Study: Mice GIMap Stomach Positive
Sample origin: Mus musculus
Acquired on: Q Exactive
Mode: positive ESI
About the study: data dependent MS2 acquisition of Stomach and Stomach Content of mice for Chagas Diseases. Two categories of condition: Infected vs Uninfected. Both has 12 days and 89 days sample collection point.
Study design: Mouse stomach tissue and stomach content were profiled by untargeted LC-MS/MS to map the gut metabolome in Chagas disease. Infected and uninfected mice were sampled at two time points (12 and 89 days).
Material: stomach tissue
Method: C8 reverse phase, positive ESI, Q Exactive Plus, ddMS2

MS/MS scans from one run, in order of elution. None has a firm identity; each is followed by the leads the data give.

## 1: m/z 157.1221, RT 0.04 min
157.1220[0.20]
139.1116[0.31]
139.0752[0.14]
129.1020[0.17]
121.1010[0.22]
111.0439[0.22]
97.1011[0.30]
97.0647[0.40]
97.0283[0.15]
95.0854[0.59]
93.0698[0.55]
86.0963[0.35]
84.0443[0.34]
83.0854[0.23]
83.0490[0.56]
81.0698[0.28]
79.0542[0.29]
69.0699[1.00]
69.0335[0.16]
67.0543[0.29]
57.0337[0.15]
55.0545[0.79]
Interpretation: Mass differences fit H2O to 139.1116, 2 H2O to 121.1010, C2H4O2 to 97.1011. Small ions: 139.1116 C9H15O+, 129.1020 C6H13N2O+, 97.1011 C7H13+, 97.0647 C6H9O+, 95.0854 C7H11+, 86.0963 C5H12N+, 84.0443 C4H6NO+, 83.0854 C6H11+, 83.0490 C5H7O+, 81.0698 C6H9+, 69.0699 C5H9+, 69.0335 C4H5O+, 67.0543 C5H7+, 57.0337 C3H5O+, 55.0545 C4H7+. Commonly read as 86.0963 (leucine or isoleucine immonium), 84.0443 (glutamate or glutamine fragment), though other structures fit.

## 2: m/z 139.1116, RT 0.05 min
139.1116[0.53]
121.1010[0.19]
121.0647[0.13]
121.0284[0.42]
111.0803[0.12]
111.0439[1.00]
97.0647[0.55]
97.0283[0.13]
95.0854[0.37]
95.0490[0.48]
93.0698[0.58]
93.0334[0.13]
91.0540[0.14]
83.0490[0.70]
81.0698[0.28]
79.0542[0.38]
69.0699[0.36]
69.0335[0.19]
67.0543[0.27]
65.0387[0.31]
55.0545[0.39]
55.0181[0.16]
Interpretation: Ion formula C9H15O+; adduct and structure open. Estimated probability 1.00.
Assigned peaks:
- 139.1116 = C9H15O+ (precursor)
- 121.1010 = C9H13+ (H2O lost)
- 111.0803 = C7H11O+ (C2H4 lost)
- 97.0647 = C6H9O+ (C3H6 lost)
- 95.0854 = C7H11+ (C2H4O lost)
- 95.0490 = C6H7O+ (C3H8 lost)
- 93.0698 = C7H9+ (C2H6O lost)
- 91.0540 = C7H7+ (C2H8O lost)
- 83.0490 = C5H7O+ (C4H8 lost)
- 81.0698 = C6H9+ (C3H6O lost)
- 79.0542 = C6H7+ (C3H8O lost)
- 69.0699 = C5H9+ (C4H6O lost)
- 69.0335 = C4H5O+ (C5H10 lost)
- 67.0543 = C5H7+ (C4H8O lost)
- 65.0387 = C5H5+ (C4H10O lost)
- 55.0545 = C4H7+ (C5H8O lost)
- 55.0181 = C3H3O+ (C6H12 lost)
Candidates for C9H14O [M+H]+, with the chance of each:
- 2,4-Nonadienal, CCCCC=CC=CC=O (25%)
- none of these (75%)

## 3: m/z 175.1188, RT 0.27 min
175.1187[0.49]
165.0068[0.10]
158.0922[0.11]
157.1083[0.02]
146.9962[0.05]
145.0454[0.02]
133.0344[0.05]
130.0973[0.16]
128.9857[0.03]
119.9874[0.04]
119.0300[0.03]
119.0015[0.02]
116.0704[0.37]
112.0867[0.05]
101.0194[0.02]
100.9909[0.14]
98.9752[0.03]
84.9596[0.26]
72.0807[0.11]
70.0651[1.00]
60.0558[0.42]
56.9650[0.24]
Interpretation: [M+H]+ of C6H14N4O2, probably Arginine, NC(N)=NCCCC(N)C(=O)O. Class: Carboxylic acids and derivatives. Estimated probability 0.72.
Assigned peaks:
- 175.1187 = C6H15N4O2+ (precursor)
- 158.0922 = C6H12N3O2+ (NH3 lost)
- 130.0973 = C5H12N3O+ (CH3NO lost)
- 116.0704 = C5H10NO2+ (CH5N3 lost)
- 112.0867 = C5H10N3+ (CH5NO2 lost)
- 72.0807 = C4H10N+
- 70.0651 = C4H8N+
Candidates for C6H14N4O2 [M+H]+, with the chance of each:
- Arginine, NC(N)=NCCCC(N)C(=O)O (72%)
- none of these (28%)

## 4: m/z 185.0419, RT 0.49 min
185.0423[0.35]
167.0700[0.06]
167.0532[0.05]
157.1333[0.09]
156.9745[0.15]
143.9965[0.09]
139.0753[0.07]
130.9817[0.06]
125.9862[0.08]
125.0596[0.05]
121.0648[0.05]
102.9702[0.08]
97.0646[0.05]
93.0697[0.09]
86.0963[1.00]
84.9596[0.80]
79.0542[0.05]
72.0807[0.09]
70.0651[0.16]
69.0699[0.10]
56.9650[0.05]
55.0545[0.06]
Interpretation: Small ions: 55.0545 C4H7+.

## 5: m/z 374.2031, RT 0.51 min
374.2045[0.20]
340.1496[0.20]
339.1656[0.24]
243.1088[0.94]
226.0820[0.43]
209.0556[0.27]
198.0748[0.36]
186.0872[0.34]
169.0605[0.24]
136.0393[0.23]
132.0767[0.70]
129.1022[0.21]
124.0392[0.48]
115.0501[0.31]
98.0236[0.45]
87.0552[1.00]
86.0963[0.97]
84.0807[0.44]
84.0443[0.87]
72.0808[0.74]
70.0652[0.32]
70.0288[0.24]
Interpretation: Tentatively Asn-Gln-Ile, CCC(C)C(NC(=O)C(CCC(N)=O)NC(=O)C(N)CC(N)=O)C(=O)O or a related isomer (C15H27N5O6, [M+H]+). Estimated probability 0.51.
Assigned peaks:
- 374.2045 = C15H28N5O6+ (precursor)
- 339.1656 = C15H23N4O5+ (H2O + NH3 lost)
- 243.1088 = C9H15N4O4+
- 226.0820 = C9H12N3O4+
- 198.0748 = C7H10N4O3+•
- 186.0872 = C7H12N3O3+
- 169.0605 = C7H9N2O3+
- 136.0393 = C7H6NO2+
- 132.0767 = C4H10N3O2+
- 129.1022 = C6H13N2O+
- 124.0392 = C6H6NO2+
- 115.0501 = C4H7N2O2+
- 98.0236 = C4H4NO2+
- 87.0552 = C3H7N2O+
- 86.0963 = C5H12N+
- 84.0807 = C5H10N+
- 84.0443 = C4H6NO+
- 72.0808 = C4H10N+
- 70.0652 = C4H8N+
- 70.0288 = C3H4NO+
Candidates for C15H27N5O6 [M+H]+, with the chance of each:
- Asn-Gln-Ile, CCC(C)C(NC(=O)C(CCC(N)=O)NC(=O)C(N)CC(N)=O)C(=O)O (20%)
- Asn-Gln-Leu, CC(C)CC(NC(=O)C(CCC(N)=O)NC(=O)C(N)CC(N)=O)C(=O)O (11%)
- none of these (69%)

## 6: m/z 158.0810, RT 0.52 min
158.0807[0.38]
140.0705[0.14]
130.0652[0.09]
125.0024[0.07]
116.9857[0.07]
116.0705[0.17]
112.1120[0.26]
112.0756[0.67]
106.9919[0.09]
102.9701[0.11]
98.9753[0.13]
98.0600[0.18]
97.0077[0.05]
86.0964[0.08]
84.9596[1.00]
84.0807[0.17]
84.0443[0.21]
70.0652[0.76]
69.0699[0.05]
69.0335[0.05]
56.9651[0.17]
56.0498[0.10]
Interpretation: Ion formula probably C7H12NO3+. Estimated probability 0.89.
Assigned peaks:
- 158.0807 = C7H12NO3+ (precursor)
- 140.0705 = C7H10NO2+ (H2O lost)
- 116.0705 = C5H10NO2+ (C2H2O lost)
- 112.0756 = C6H10NO+ (CH2O2 lost)
- 98.0600 = C5H8NO+ (C2H4O2 lost)
- 86.0964 = C5H12N+ (C2O3 lost)
- 84.0807 = C5H10N+ (C2H2O3 lost)
- 84.0443 = C4H6NO+ (C3H6O2 lost)
- 70.0652 = C4H8N+ (C3H4O3 lost)
- 69.0699 = C5H9+ (C2H3NO3 lost)
- 69.0335 = C4H5O+ (C3H7NO2 lost)
- 56.0498 = C3H6N+

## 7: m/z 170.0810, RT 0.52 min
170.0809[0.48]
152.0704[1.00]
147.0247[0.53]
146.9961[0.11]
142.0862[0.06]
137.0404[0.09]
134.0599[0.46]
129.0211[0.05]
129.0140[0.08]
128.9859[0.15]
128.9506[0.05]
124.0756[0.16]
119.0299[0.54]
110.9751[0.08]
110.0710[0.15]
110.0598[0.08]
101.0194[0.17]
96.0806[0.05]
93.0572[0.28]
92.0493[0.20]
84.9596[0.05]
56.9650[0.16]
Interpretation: Ion formula C8H12NO3+; adduct and structure open. A better scan would help confirm this. Estimated probability 0.98.
Assigned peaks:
- 170.0809 = C8H12NO3+ (precursor)
- 152.0704 = C8H10NO2+ (H2O lost)
- 142.0862 = C7H12NO2+ (CO lost)
- 134.0599 = C8H8NO+ (2 H2O lost)
- 124.0756 = C7H10NO+ (CH2O2 lost)
- 110.0598 = C6H8NO+ (C2H4O2 lost)
- 96.0806 = C6H10N+ (C2H2O3 lost)
- 93.0572 = C6H7N+•
- 92.0493 = C6H6N+ (C2H6O3 lost)
Candidates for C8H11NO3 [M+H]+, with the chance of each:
- pyridoxine, Cc1ncc(CO)c(CO)c1O (11%)
- 4-hydroxy-1-prop-2-ynylpyrrolidine-2-carboxylic acid, C#CCN1CC(O)CC1C(=O)O (3%)
- none of these (86%)

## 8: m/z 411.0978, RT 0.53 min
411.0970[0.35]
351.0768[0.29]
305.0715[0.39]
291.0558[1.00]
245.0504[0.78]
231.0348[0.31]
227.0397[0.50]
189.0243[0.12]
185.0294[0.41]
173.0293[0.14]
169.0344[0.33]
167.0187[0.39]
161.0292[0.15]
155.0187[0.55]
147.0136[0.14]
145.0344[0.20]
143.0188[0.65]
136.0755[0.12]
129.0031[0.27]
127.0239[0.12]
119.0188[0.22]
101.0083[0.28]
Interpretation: Formula candidates: C19H20N2NaO5S+ (96% of fragment height). Mass differences fit C2H4O2 to 351.0768, C6H12O6 to 231.0348. Small ions: 136.0755 C8H10NO+.

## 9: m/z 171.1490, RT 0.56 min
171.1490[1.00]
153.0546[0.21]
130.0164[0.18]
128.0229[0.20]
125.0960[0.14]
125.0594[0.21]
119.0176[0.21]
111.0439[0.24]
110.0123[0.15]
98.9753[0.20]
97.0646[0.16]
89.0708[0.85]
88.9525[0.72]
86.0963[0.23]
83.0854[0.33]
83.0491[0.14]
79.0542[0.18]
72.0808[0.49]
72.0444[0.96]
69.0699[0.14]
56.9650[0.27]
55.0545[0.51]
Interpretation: Ion C9H19N2O+, likely [M+H]+ of C9H18N2O; structure open. Estimated probability 0.78.
Assigned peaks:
- 171.1490 = C9H19N2O+ (precursor)
- 125.0960 = C8H13O+ (CH6N2 lost)
- 97.0646 = C6H9O+ (C3H10N2 lost)
- 89.0708 = C3H9N2O+ (C6H10 lost)
- 86.0963 = C5H12N+ (C4H7NO lost)
- 83.0854 = C6H11+ (C3H8N2O lost)
- 83.0491 = C5H7O+ (C4H12N2 lost)
- 79.0542 = C6H7+ (C3H12N2O lost)
- 72.0808 = C4H10N+ (C5H9NO lost)
- 72.0444 = C3H6NO+ (C6H13N lost)
- 69.0699 = C5H9+
- 55.0545 = C4H7+
Candidates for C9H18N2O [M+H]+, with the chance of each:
- 3-Cyclohexyl-1,1-dimethylurea, CN(C)C(=O)NC1CCCCC1 (16%)
- none of these (84%)

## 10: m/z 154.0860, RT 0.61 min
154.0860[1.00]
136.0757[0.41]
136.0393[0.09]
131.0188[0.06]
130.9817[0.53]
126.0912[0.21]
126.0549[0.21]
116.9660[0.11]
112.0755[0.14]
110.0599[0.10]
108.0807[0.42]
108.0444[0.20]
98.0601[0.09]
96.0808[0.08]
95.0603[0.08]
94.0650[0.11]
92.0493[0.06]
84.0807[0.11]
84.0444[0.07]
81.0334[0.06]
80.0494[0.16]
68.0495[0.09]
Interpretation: Ion formula C8H12NO2+; adduct and structure open. Estimated probability 0.99.
Assigned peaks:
- 154.0860 = C8H12NO2+ (precursor)
- 136.0757 = C8H10NO+ (H2O lost)
- 126.0912 = C7H12NO+ (CO lost)
- 126.0549 = C6H8NO2+ (C2H4 lost)
- 112.0755 = C6H10NO+ (C2H2O lost)
- 110.0599 = C6H8NO+ (C2H4O lost)
- 108.0807 = C7H10N+ (CH2O2 lost)
- 108.0444 = C6H6NO+ (C2H6O lost)
- 98.0601 = C5H8NO+ (C3H4O lost)
- 96.0808 = C6H10N+ (C2H2O2 lost)
- 94.0650 = C6H8N+ (C2H4O2 lost)
- 92.0493 = C6H6N+ (C2H6O2 lost)
- 84.0807 = C5H10N+ (C3H2O2 lost)
- 84.0444 = C4H6NO+ (C4H6O lost)
- 81.0334 = C5H5O+ (C3H7NO lost)
- 80.0494 = C5H6N+ (C3H6O2 lost)
- 68.0495 = C4H6N+ (C4H6O2 lost)
Candidates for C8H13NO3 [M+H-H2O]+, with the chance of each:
- 4-oxo-4-pyrrolidin-2-ylbutanoic acid, O=C(O)CCC(=O)C1CCCN1 (10%)
- none of these (90%)

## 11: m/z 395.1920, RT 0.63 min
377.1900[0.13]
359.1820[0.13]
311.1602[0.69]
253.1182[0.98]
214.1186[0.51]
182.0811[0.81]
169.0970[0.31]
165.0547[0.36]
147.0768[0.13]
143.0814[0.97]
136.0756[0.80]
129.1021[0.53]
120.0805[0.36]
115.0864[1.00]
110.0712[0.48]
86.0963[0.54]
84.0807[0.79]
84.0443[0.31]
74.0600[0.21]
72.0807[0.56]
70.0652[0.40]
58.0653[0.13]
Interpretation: Tentatively CC(N)C(=O)NC(C)C(=O)NC(C)C(=O)NC(Cc1ccc(O)cc1)C(=O)O or a related isomer (C18H26N4O6, [M+H]+). Estimated probability 0.66.
Assigned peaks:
- 311.1602 = C15H23N2O5+ (C3H4N2O lost)
- 253.1182 = C12H17N2O4+
- 214.1186 = C9H16N3O3+
- 182.0811 = C9H12NO3+
- 169.0970 = C8H13N2O2+
- 165.0547 = C9H9O3+
- 147.0768 = C5H11N2O3+
- 143.0814 = C6H11N2O2+
- 136.0756 = C8H10NO+
- 129.1021 = C6H13N2O+
- 120.0805 = C8H10N+
- 115.0864 = C5H11N2O+
- 110.0712 = C5H8N3+
- 86.0963 = C5H12N+
- 84.0807 = C5H10N+
- 84.0443 = C4H6NO+
- 74.0600 = C3H8NO+
- 72.0807 = C4H10N+
- 70.0652 = C4H8N+
- 58.0653 = C3H8N+
Candidates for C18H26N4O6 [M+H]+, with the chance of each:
- CC(N)C(=O)NC(C)C(=O)NC(C)C(=O)NC(Cc1ccc(O)cc1)C(=O)O (66%)
- none of these (34%)

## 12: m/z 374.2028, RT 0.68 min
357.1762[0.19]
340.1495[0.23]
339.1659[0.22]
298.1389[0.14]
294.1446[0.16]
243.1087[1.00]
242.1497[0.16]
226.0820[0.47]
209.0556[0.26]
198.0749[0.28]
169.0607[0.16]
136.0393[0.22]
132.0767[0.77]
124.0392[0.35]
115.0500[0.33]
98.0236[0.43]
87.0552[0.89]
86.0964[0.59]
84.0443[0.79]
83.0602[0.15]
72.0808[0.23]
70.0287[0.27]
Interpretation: Tentatively Asn-Gln-Ile, CCC(C)C(NC(=O)C(CCC(N)=O)NC(=O)C(N)CC(N)=O)C(=O)O or a related isomer (C15H27N5O6, [M+H]+). Class: Polypeptides. Estimated probability 0.51.
Assigned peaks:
- 357.1762 = C15H25N4O6+ (NH3 lost)
- 339.1659 = C15H23N4O5+ (H2O + NH3 lost)
- 298.1389 = C13H20N3O5+ (C2H8N2O lost)
- 294.1446 = C14H20N3O4+ (CH8N2O2 lost)
- 243.1087 = C9H15N4O4+
- 242.1497 = C11H20N3O3+
- 226.0820 = C9H12N3O4+
- 169.0607 = C7H9N2O3+
- 136.0393 = C7H6NO2+
- 132.0767 = C4H10N3O2+
- 124.0392 = C6H6NO2+
- 115.0500 = C4H7N2O2+
- 98.0236 = C4H4NO2+
- 87.0552 = C3H7N2O+
- 86.0964 = C5H12N+
- 84.0443 = C4H6NO+
- 83.0602 = C4H7N2+
- 72.0808 = C4H10N+
- 70.0287 = C3H4NO+
Candidates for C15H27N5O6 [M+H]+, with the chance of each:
- Asn-Gln-Ile, CCC(C)C(NC(=O)C(CCC(N)=O)NC(=O)C(N)CC(N)=O)C(=O)O (20%)
- Asn-Gln-Leu, CC(C)CC(NC(=O)C(CCC(N)=O)NC(=O)C(N)CC(N)=O)C(=O)O (11%)
- none of these (69%)

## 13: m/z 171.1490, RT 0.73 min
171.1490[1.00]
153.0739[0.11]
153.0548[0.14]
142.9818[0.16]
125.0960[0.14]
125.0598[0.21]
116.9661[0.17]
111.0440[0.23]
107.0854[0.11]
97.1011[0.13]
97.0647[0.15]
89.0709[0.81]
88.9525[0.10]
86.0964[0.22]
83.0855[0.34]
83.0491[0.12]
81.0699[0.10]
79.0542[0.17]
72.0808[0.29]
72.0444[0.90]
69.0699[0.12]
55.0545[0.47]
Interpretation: Ion C9H19N2O+, likely [M+H]+ of C9H18N2O; structure open. Estimated probability 0.79.
Assigned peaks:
- 171.1490 = C9H19N2O+ (precursor)
- 125.0960 = C8H13O+ (CH6N2 lost)
- 107.0854 = C8H11+ (CH8N2O lost)
- 97.1011 = C7H13+ (C2H6N2O lost)
- 97.0647 = C6H9O+ (C3H10N2 lost)
- 89.0709 = C3H9N2O+ (C6H10 lost)
- 86.0964 = C5H12N+ (C4H7NO lost)
- 83.0855 = C6H11+ (C3H8N2O lost)
- 83.0491 = C5H7O+ (C4H12N2 lost)
- 81.0699 = C6H9+ (C3H10N2O lost)
- 79.0542 = C6H7+ (C3H12N2O lost)
- 72.0808 = C4H10N+ (C5H9NO lost)
- 72.0444 = C3H6NO+ (C6H13N lost)
- 69.0699 = C5H9+
- 55.0545 = C4H7+
Candidates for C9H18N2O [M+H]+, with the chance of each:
- 3-Cyclohexyl-1,1-dimethylurea, CN(C)C(=O)NC1CCCCC1 (39%)
- none of these (61%)

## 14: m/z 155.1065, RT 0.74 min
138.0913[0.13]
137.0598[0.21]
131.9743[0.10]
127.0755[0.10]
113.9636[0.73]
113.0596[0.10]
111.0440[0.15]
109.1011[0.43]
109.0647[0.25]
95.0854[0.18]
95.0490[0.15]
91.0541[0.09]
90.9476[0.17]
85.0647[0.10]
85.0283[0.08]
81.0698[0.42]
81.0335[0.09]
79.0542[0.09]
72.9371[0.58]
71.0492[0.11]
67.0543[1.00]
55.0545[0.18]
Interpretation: Ion C9H15O2+, likely [M+H]+ of C9H14O2; structure open. Estimated probability 0.89.
Assigned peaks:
- 127.0755 = C7H11O2+ (C2H4 lost)
- 113.0596 = C6H9O2+ (C3H6 lost)
- 111.0440 = C6H7O2+ (C3H8 lost)
- 109.1011 = C8H13+ (CH2O2 lost)
- 109.0647 = C7H9O+ (C2H6O lost)
- 95.0854 = C7H11+ (C2H4O2 lost)
- 95.0490 = C6H7O+ (C3H8O lost)
- 91.0541 = C7H7+ (C2H8O2 lost)
- 85.0647 = C5H9O+ (C4H6O lost)
- 85.0283 = C4H5O2+ (C5H10 lost)
- 81.0698 = C6H9+ (C3H6O2 lost)
- 81.0335 = C5H5O+ (C4H10O lost)
- 79.0542 = C6H7+ (C3H8O2 lost)
- 71.0492 = C4H7O+ (C5H8O lost)
- 67.0543 = C5H7+ (C4H8O2 lost)
- 55.0545 = C4H7+
Candidates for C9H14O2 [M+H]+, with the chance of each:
- 2-nonen-4-olide, CCCCCC1C=CC(=O)O1 (12%)
- none of these (88%)

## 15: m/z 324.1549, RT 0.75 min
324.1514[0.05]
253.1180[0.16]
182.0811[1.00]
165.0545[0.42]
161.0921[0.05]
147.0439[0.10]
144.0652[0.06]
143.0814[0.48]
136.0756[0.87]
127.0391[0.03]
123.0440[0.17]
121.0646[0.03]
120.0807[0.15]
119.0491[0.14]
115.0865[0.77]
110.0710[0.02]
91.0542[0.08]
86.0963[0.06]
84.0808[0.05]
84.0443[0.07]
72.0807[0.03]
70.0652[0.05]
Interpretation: Tentatively Ala-Ala-Tyr, CC(N)C(=O)NC(C)C(=O)NC(Cc1ccc(O)cc1)C(=O)O or a related isomer (C15H21N3O5, [M+H]+). Estimated probability 0.63.
Assigned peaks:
- 324.1514 = C15H22N3O5+ (precursor)
- 253.1180 = C12H17N2O4+ (C3H5NO lost)
- 182.0811 = C9H12NO3+
- 165.0545 = C9H9O3+
- 161.0921 = C6H13N2O3+
- 147.0439 = C9H7O2+
- 144.0652 = C6H10NO3+
- 143.0814 = C6H11N2O2+
- 136.0756 = C8H10NO+
- 123.0440 = C7H7O2+
- 120.0807 = C8H10N+
- 119.0491 = C8H7O+
- 115.0865 = C5H11N2O+
- 91.0542 = C7H7+
- 86.0963 = C5H12N+
- 84.0808 = C5H10N+
- 84.0443 = C4H6NO+
- 70.0652 = C4H8N+
Candidates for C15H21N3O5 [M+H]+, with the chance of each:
- Ala-Ala-Tyr, CC(N)C(=O)NC(C)C(=O)NC(Cc1ccc(O)cc1)C(=O)O (63%)
- none of these (37%)

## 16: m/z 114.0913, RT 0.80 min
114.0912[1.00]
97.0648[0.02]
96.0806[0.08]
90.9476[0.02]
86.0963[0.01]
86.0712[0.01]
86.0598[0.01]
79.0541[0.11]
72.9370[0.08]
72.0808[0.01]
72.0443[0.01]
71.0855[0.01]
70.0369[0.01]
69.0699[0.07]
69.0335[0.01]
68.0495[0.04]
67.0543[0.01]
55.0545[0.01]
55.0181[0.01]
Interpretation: [M+H]+ of C6H11NO; best candidate, uncertain: Caprolactam, OC1=NCCCCC1. Estimated probability 0.53.
Assigned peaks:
- 114.0912 = C6H12NO+ (precursor)
- 97.0648 = C6H9O+ (NH3 lost)
- 96.0806 = C6H10N+ (H2O lost)
- 86.0963 = C5H12N+ (CO lost)
- 86.0598 = C4H8NO+ (C2H4 lost)
- 79.0541 = C6H7+ (H2O + NH3 lost)
- 72.0808 = C4H10N+ (C2H2O lost)
- 72.0443 = C3H6NO+ (C3H6 lost)
- 71.0855 = C5H11+ (HNCO lost)
- 69.0699 = C5H9+ (CH3NO lost)
- 69.0335 = C4H5O+ (C2H7N lost)
- 68.0495 = C4H6N+ (C2H6O lost)
- 67.0543 = C5H7+ (CH5NO lost)
- 55.0545 = C4H7+ (C2H5NO lost)
- 55.0181 = C3H3O+ (C3H9N lost)
Candidates, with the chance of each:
- Caprolactam, OC1=NCCCCC1 as [M+H]+ (53%)
- Aminocaproic acid, NCCCCCC(=O)O as [M+H-H2O]+ (4%)
- none of these (43%)

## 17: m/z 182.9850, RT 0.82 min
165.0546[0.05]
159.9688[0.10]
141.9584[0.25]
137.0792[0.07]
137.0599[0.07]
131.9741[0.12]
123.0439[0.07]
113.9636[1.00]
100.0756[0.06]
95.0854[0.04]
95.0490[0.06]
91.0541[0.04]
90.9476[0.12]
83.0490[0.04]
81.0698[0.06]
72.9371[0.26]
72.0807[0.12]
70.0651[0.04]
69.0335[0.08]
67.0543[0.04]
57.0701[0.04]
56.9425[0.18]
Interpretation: Likely inorganic or metal-containing ion. Estimated probability 0.80.

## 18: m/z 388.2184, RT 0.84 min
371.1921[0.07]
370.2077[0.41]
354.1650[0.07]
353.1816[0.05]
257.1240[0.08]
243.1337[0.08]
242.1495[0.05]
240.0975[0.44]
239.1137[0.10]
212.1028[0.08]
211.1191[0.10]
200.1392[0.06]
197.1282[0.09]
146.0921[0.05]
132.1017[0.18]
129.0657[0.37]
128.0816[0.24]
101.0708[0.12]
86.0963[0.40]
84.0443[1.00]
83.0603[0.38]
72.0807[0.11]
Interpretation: Tentatively Gln-Gln-Ile, CCC(C)C(NC(=O)C(CCC(N)=O)NC(=O)C(N)CCC(N)=O)C(=O)O or a related isomer (C16H29N5O6, [M+H]+). Estimated probability 0.51.
Assigned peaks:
- 371.1921 = C16H27N4O6+ (NH3 lost)
- 370.2077 = C16H28N5O5+ (H2O lost)
- 353.1816 = C16H25N4O5+ (H2O + NH3 lost)
- 257.1240 = C10H17N4O4+
- 243.1337 = C11H19N2O4+
- 242.1495 = C11H20N3O3+
- 240.0975 = C10H14N3O4+
- 239.1137 = C10H15N4O3+
- 212.1028 = C9H14N3O3+
- 211.1191 = C9H15N4O2+
- 200.1392 = C9H18N3O2+
- 197.1282 = C10H17N2O2+
- 146.0921 = C5H12N3O2+
- 132.1017 = C6H14NO2+
- 129.0657 = C5H9N2O2+
- 128.0816 = C5H10N3O+
- 101.0708 = C4H9N2O+
- 86.0963 = C5H12N+
- 84.0443 = C4H6NO+
- 83.0603 = C4H7N2+
- 72.0807 = C4H10N+
Candidates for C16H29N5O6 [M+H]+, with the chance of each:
- Gln-Gln-Leu, CC(C)CC(NC(=O)C(CCC(N)=O)NC(=O)C(N)CCC(N)=O)C(=O)O (28%)
- Gln-Gln-Ile, CCC(C)C(NC(=O)C(CCC(N)=O)NC(=O)C(N)CCC(N)=O)C(=O)O (15%)
- none of these (57%)

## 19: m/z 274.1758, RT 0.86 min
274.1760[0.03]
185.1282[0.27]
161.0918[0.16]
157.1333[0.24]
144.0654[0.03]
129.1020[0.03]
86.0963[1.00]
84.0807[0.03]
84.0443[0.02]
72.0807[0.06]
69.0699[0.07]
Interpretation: Ion C12H24N3O4+, likely [M+H]+ of C12H23N3O4; structure open. Class: Polypeptides. Estimated probability 0.98.
Assigned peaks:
- 274.1760 = C12H24N3O4+ (precursor)
- 185.1282 = C9H17N2O2+ (C3H7NO2 lost)
- 161.0918 = C6H13N2O3+
- 157.1333 = C8H17N2O+
- 86.0963 = C5H12N+
- 72.0807 = C4H10N+
- 69.0699 = C5H9+
Candidates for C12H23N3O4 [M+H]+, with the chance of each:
- Ile-Ala-Ala, CCC(C)C(N)C(=O)NC(C)C(=O)NC(C)C(=O)O (13%)
- Leu-Ala-Ala, CC(C)CC(N)C(=O)NC(C)C(=O)NC(C)C(=O)O (7%)
- Ala-Ile-Ala, CCC(C)C(NC(=O)C(C)N)C(=O)NC(C)C(=O)O (5%)
- Ala-Leu-Ala, CC(C)CC(NC(=O)C(C)N)C(=O)NC(C)C(=O)O (3%)
- none of these (72%)

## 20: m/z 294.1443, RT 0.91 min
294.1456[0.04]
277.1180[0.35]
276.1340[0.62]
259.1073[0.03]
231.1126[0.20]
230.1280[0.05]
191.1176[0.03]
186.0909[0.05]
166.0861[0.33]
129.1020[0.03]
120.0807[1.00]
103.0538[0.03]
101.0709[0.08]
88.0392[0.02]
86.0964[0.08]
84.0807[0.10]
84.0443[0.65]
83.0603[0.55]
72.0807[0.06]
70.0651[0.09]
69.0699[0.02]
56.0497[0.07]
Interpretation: Tentatively Gln-Phe, NC(=O)CCC(N)C(=O)NC(Cc1ccccc1)C(=O)O or a related isomer (C14H19N3O4, [M+H]+). Estimated probability 0.69.
Assigned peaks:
- 294.1456 = C14H20N3O4+ (precursor)
- 277.1180 = C14H17N2O4+ (NH3 lost)
- 276.1340 = C14H18N3O3+ (H2O lost)
- 231.1126 = C13H15N2O2+ (CH5NO2 lost)
- 230.1280 = C13H16N3O+ (CH2O2 + H2O lost)
- 186.0909 = C12H12NO+
- 166.0861 = C9H12NO2+
- 120.0807 = C8H10N+
- 101.0709 = C4H9N2O+
- 86.0964 = C5H12N+
- 84.0807 = C5H10N+
- 84.0443 = C4H6NO+
- 83.0603 = C4H7N2+
- 72.0807 = C4H10N+
- 70.0651 = C4H8N+
- 56.0497 = C3H6N+
Candidates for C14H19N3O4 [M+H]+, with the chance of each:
- Gln-Phe, NC(=O)CCC(N)C(=O)NC(Cc1ccccc1)C(=O)O (69%)
- none of these (31%)

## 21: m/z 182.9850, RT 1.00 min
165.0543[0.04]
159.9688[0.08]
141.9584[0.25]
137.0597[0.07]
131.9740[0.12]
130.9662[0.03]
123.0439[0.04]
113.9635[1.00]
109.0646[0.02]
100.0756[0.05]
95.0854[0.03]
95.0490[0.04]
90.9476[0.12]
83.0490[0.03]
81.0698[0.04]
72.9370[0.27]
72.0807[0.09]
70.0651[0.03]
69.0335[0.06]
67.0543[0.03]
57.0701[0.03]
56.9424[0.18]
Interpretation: Likely inorganic or metal-containing ion. Estimated probability 0.80.

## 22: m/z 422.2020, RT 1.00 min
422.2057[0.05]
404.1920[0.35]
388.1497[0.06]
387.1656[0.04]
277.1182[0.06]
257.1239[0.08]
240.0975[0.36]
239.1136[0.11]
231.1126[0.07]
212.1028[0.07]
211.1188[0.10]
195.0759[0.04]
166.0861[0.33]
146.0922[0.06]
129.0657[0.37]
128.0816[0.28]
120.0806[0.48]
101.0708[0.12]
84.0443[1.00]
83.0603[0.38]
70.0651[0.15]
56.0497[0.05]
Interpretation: Likely Gln-Gln-Phe, NC(=O)CCC(N)C(=O)NC(CCC(N)=O)C(=O)NC(Cc1ccccc1)C(=O)O or a close isomer (C19H27N5O6, [M+H]+). Estimated probability 0.72.
Assigned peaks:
- 422.2057 = C19H28N5O6+ (precursor)
- 404.1920 = C19H26N5O5+ (H2O lost)
- 277.1182 = C14H17N2O4+
- 257.1239 = C10H17N4O4+
- 240.0975 = C10H14N3O4+
- 239.1136 = C10H15N4O3+
- 231.1126 = C13H15N2O2+
- 212.1028 = C9H14N3O3+
- 211.1188 = C9H15N4O2+
- 195.0759 = C9H11N2O3+
- 166.0861 = C9H12NO2+
- 146.0922 = C5H12N3O2+
- 129.0657 = C5H9N2O2+
- 128.0816 = C5H10N3O+
- 120.0806 = C8H10N+
- 101.0708 = C4H9N2O+
- 84.0443 = C4H6NO+
- 83.0603 = C4H7N2+
- 70.0651 = C4H8N+
- 56.0497 = C3H6N+
Candidates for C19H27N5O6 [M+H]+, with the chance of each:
- Gln-Gln-Phe, NC(=O)CCC(N)C(=O)NC(CCC(N)=O)C(=O)NC(Cc1ccccc1)C(=O)O (72%)
- none of these (28%)
